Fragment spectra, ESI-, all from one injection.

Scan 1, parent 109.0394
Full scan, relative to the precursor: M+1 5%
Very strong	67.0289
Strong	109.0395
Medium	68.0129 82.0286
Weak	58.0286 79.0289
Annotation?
Losses from the precursor: HCN to 82.0286, C2H2O to 67.0289. RT = 15.3 min CE 35.

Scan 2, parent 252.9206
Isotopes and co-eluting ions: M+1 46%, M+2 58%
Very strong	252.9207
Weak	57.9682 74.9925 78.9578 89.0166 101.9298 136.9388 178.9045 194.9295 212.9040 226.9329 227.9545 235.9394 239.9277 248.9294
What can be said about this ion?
Likely inorganic or metal-containing ion. RT = 15.3 min CE 35.

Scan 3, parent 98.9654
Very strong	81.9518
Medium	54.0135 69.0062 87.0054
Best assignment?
Likely inorganic or metal-containing ion. A better scan would help confirm this. The spectrum may be mixed. RT = 15.4 min CE 35.

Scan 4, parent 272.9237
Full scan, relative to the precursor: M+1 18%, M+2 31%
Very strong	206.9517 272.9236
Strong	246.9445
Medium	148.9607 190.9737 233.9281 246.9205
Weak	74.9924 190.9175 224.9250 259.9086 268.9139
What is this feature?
Likely inorganic or metal-containing ion. RT = 15.4 min CE 35.

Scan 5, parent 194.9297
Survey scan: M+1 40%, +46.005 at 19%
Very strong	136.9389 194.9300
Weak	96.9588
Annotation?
Likely inorganic or metal-containing ion. RT = 15.4 min CE 35.

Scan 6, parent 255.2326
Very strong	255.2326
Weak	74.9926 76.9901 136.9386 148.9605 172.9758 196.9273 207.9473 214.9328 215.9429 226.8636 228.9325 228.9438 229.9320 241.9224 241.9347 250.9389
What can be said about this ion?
Best ion formula, uncertain: C16H31O2-. RT = 15.4 min CE 35.

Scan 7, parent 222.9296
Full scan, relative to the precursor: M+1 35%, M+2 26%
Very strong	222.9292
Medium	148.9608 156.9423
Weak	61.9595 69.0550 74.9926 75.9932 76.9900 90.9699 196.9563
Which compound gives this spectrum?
Likely inorganic or metal-containing ion. RT = 15.5 min CE 35.

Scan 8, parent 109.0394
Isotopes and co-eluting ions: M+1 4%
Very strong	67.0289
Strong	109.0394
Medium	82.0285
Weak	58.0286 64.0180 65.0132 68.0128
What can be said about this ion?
Losses from the precursor: HCN to 82.0285, C2H2O to 67.0289. RT = 15.5 min CE 35.

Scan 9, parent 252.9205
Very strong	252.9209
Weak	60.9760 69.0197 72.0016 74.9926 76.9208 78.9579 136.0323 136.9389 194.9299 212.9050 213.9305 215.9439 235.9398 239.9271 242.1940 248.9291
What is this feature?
Likely inorganic or metal-containing ion. RT = 15.5 min CE 35.

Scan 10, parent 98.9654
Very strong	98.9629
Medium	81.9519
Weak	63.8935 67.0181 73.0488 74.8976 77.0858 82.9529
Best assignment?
Likely inorganic or metal-containing ion. RT = 15.6 min CE 35.

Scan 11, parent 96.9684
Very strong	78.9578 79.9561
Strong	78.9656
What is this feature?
Likely inorganic or metal-containing ion. The spectrum may be mixed. RT = 15.6 min CE 35.

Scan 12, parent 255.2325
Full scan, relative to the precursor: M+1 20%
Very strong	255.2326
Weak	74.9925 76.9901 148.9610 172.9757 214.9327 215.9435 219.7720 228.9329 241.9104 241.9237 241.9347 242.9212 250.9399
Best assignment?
Best ion formula, uncertain: C16H31O2-. RT = 15.6 min CE 35.

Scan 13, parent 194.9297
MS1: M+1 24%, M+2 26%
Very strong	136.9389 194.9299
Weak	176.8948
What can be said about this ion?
Likely inorganic or metal-containing ion. RT = 15.6 min CE 35.

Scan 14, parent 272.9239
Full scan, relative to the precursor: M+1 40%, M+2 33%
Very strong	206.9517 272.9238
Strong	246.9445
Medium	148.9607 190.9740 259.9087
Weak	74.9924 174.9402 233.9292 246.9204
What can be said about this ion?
Likely inorganic or metal-containing ion. RT = 15.7 min CE 35.

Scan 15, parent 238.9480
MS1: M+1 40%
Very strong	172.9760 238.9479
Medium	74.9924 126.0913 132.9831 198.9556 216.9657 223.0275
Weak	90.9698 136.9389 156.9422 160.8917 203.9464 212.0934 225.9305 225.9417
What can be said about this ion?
Likely inorganic or metal-containing ion. RT = 15.7 min CE 35.

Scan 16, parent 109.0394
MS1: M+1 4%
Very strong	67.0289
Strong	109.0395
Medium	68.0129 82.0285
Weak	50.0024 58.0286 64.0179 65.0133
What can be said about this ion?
Losses from the precursor: HCN to 82.0285, C2H2O to 67.0289. RT = 15.7 min CE 35.

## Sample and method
MS platform: Q Exactive
Treatment: unamended control (no labelled homarine)
Latitude and longitude as deposited: 48.15 N, 123.01 W
Material: marine particulate matter on filter
Time: 0 hours
Method: HILIC negative mode DDA
Setting: Puget Sound seawater, 8 m depth, summer
Title: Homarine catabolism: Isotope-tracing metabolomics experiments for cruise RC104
